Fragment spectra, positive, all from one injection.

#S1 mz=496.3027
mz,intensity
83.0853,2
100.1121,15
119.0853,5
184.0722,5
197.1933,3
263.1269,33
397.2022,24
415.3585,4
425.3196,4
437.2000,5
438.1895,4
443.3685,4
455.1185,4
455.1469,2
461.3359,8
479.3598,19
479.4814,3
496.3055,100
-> Small ions: 119.0853 C9H11+, 100.1121 C6H14N+, 83.0853 C6H11+. RT 1.0 min.

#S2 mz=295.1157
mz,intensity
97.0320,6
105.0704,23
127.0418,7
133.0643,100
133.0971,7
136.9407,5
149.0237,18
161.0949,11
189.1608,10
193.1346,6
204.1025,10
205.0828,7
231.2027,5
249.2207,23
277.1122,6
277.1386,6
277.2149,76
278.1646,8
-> Losses from the precursor: C6H10O5 to 133.0643. Small ions: 133.0971 C5H13N2O2+, 105.0704 C8H9+. RT 0.6 min.

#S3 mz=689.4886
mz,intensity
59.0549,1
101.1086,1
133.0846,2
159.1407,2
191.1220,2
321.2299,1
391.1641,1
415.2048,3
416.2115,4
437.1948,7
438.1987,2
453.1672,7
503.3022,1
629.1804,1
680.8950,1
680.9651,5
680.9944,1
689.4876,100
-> Unassigned. RT 0.8 min.

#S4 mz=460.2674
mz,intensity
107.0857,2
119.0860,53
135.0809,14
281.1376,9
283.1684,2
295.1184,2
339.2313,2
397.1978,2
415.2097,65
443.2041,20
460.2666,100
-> Tentative composition C26H38NO6+. RT 0.7 min.
Annotated peaks: m/z 460.2666 precursor | m/z 415.2097 C24H31O6+ loss of C2H7N | m/z 281.1376 C15H21O5+ loss of C11H17NO | m/z 135.0809 C9H11O+ | m/z 119.0860 C9H11+

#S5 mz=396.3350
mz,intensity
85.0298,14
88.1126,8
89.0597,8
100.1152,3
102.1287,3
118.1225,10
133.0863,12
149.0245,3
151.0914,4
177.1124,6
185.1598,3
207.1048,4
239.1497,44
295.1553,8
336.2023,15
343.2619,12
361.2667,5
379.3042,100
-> Small ions: 133.0863 C6H13O3+, 118.1225 C6H16NO+, 89.0597 C4H9O2+, 88.1126 C5H14N+. RT 1.1 min.

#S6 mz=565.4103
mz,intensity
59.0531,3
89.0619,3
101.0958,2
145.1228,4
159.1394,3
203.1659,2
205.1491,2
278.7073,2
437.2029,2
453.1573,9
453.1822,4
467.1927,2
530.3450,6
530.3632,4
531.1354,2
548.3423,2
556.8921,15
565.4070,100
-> Small ions: 145.1228 C8H17O2+. RT 0.7 min.

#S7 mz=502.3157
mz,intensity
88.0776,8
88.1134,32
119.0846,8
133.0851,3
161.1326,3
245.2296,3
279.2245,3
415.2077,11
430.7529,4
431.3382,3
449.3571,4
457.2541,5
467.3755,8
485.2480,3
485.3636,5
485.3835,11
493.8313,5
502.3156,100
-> Small ions: 161.1326 C12H17+, 119.0846 C9H11+. RT 1.1 min.

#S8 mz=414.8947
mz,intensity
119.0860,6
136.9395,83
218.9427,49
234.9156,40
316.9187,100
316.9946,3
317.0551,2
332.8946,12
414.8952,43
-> Reads as inorganic or metal-containing ion. RT 0.5 min.

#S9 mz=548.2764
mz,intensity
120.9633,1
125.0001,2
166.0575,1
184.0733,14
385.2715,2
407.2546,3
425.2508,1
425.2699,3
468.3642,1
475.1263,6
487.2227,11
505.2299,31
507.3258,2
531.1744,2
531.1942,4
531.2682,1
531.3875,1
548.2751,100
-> Tentative composition C27H44NNaO7P+. Likely class: Glycerophospholipids. RT 1.3 min.
Annotated peaks: m/z 548.2751 precursor | m/z 505.2299 C25H39NaO7P+ loss of C2H5N | m/z 487.2227 C25H37NaO6P+ loss of C2H7NO | m/z 425.2699 C23H40NO4P+• | m/z 407.2546 C25H36NaO3+ loss of C2H8NO4P

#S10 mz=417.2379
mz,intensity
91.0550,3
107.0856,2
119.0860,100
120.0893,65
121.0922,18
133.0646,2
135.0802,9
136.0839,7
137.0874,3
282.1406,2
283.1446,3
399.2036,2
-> Small ions: 119.0860 C9H11+. Candidate ion formulas, none certain: C23H33N2O5+ (score 0.25, explains 78%). RT 0.7 min.

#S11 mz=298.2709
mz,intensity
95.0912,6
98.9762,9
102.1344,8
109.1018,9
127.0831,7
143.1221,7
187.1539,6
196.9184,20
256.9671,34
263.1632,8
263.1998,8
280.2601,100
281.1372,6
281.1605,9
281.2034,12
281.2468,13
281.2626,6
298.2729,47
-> Losses from the precursor: H2O to 280.2601. RT 1.3 min.

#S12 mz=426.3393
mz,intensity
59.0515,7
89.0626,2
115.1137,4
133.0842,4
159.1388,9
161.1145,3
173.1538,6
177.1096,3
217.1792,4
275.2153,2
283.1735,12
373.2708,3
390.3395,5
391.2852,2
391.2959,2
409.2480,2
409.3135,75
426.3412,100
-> Losses from the precursor: NH3 to 409.3135. Small ions: 159.1388 C9H19O2+. Candidate ion formulas, none certain: C25H48NO2S+ (score 0.22, explains 47%). RT 0.8 min.

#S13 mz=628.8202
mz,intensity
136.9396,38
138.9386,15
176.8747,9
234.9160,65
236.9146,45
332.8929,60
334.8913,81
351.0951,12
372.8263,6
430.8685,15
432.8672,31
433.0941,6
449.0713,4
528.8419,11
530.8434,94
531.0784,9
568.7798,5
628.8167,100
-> Reads as inorganic or metal-containing ion. RT 0.4 min.

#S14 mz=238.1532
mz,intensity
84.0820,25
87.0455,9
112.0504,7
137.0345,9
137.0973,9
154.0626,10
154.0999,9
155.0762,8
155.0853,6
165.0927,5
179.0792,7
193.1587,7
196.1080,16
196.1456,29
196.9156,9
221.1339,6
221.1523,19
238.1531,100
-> Losses from the precursor: C3H9N to 179.0792. RT 0.1 min.

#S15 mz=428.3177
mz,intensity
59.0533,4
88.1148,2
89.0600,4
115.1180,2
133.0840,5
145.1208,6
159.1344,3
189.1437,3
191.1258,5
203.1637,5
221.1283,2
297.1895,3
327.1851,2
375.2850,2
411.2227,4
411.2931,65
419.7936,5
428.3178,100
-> Losses from the precursor: NH3 to 411.2931. Small ions: 89.0600 C4H9O2+. Candidate ion formulas, none certain: C24H46NO3S+ (score 0.31, explains 40%). RT 0.5 min.

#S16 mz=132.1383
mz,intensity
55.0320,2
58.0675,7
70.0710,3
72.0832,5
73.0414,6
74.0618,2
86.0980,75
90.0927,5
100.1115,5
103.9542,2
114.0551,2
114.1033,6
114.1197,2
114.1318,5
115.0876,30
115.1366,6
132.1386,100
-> Tentative composition C7H18NO+. The call may need more than this one scan. RT 0.1 min.

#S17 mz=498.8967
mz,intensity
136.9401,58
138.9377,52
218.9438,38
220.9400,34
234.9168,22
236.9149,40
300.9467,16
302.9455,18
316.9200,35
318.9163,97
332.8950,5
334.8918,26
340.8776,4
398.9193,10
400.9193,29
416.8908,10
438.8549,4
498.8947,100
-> Reads as inorganic or metal-containing ion. RT 0.4 min.

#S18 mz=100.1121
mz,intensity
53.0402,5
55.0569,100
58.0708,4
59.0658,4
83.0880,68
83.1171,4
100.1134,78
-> Tentative composition C6H14N+. This scan alone may not settle the call. RT 1.2 min.

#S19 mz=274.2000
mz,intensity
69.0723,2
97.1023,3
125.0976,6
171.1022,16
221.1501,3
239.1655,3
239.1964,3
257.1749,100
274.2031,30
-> Losses from the precursor: NH3 to 257.1749. Candidate ion formulas, none certain: C14H28NO4+ (score 0.86, explains 49%). Assuming C14H28NO4+: assigned ions: 257.1749 C14H25O4+, 171.1022 C9H15O3+. RT 0.8 min.

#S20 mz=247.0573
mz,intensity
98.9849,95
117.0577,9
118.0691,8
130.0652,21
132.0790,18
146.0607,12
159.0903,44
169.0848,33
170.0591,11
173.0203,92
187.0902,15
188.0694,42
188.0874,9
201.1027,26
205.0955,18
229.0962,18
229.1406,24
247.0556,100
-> Unassigned. RT 0.3 min.

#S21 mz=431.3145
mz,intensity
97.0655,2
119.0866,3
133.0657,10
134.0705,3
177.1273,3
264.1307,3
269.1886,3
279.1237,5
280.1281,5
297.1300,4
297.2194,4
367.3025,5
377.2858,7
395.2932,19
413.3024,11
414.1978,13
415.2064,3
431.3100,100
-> Losses from the precursor: 2 H2O to 395.2932. Small ions: 97.0655 C6H9O+. RT 0.7 min.

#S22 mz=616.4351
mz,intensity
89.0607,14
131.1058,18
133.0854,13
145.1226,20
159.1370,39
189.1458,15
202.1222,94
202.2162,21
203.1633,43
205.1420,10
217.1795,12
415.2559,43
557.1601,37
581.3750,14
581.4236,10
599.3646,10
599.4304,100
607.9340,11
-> Small ions: 145.1226 C8H17O2+, 89.0607 C4H9O2+. RT 0.6 min.

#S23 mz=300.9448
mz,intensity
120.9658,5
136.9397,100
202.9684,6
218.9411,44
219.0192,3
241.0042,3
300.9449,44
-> Reads as inorganic or metal-containing ion. RT 0.5 min.

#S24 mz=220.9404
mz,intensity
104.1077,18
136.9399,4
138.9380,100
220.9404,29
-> Reads as inorganic or metal-containing ion. RT 0.4 min.

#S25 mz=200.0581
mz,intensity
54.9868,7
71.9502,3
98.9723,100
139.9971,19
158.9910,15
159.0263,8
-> Likely calcium adduct ion: CaC5H15NO3Na+. RT 0.2 min.

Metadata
Organism or sample type: Homo sapiens
Study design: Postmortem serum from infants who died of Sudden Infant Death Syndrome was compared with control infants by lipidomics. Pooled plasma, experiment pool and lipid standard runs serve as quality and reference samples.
Material: postmortem serum
Method: positive mode
Clinical group: Sudden Infant Death Syndrome
Title: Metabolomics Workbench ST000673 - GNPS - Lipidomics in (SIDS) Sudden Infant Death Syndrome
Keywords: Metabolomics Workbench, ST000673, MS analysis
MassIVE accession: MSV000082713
